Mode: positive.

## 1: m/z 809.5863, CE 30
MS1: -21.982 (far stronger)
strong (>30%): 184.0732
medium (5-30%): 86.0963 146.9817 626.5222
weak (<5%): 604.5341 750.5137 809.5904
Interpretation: Best ion formula, uncertain: C44H84NNaO8P+. The selected precursor is its M+1 isotope peak. Retention time: 811 s.

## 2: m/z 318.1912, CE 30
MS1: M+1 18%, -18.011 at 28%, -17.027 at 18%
strong (>30%): 97.0649 [C6H9O+] 99.0439 [C5H7O2+] 101.0598 [C5H9O2+] 113.0600 [C6H9O2+] 115.0754 [C6H11O2+] 143.1601
Interpretation: Likely formula C15H24O6 ([M+NH4]+, ion C15H28NO6+). Retention time: 811 s.

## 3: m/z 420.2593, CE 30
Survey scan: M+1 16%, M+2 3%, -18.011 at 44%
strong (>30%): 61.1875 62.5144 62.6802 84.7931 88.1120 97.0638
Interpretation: Best ion formula, uncertain: C20H38NO8+. A better scan would help confirm this. Much of the strong signal is not assigned to this ion. Retention time: 811 s.

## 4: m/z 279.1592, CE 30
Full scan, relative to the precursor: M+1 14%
strong (>30%): 149.0230 [C8H5O3+]
medium (5-30%): 52.2960 54.6260 87.4236
weak (<5%): 77.5147 211.1865 252.8439
Interpretation: Best ion formula, uncertain: C16H23O4+. Retention time: 811 s.
Candidates for C16H22O4 [M+H]+, with the chance of each: Dibutyl phthalate, CCCCOC(=O)c1ccccc1C(=O)OCCCC, p=26%; Diisobutyl phthalate, CC(C)COC(=O)c1ccccc1C(=O)OCC(C)C, p=6%; Octyl hydrogen phthalate, CCCCCCCCOC(=O)c1ccccc1C(=O)O, p=4%; MEHP, CCCCC(CC)COC(=O)c1ccccc1C(=O)O, p=3%; something else, p=61%

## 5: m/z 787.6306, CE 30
strong (>30%): 184.0733 [C5H15NO4P+]
medium (5-30%): 185.0766
weak (<5%): 86.0963
Interpretation: Best ion formula, uncertain: C44H88N2O7P+. The spectrum may be mixed. Retention time: 811 s.

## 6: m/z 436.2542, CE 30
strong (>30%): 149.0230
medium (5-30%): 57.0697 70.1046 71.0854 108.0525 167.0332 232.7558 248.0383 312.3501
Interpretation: Low-mass fragments fit 71.0854 C5H11+, 57.0697 C4H9+. No confident formula. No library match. The spectrum may be mixed. Retention time: 811 s.

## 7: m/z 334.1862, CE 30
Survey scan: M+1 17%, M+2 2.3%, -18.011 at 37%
strong (>30%): 57.0335 [C3H5O+] 57.0627 66.9177 77.0468 97.0644 [C6H9O+] 101.0598 [C5H9O2+] 113.0593 [C6H9O2+] 115.0750 [C6H11O2+] 116.9861 131.0706 [C6H11O3+] 220.0282 281.1432
Interpretation: Ion formula C15H28NO7+; adduct and structure open. A better scan would help confirm this. Retention time: 811 s.

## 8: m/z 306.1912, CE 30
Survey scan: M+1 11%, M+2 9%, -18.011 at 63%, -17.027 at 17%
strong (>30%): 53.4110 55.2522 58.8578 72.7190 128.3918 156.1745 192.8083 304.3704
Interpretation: Best ion formula, uncertain: C14H28NO6+. A better scan would help confirm this. Much of the strong signal is not assigned to this ion. Retention time: 811 s.

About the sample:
MS platform: Thermo Orbitrap ID-X Tribrid
Run type: pooled QC
Method: positive mode lipidomics, C18
Sample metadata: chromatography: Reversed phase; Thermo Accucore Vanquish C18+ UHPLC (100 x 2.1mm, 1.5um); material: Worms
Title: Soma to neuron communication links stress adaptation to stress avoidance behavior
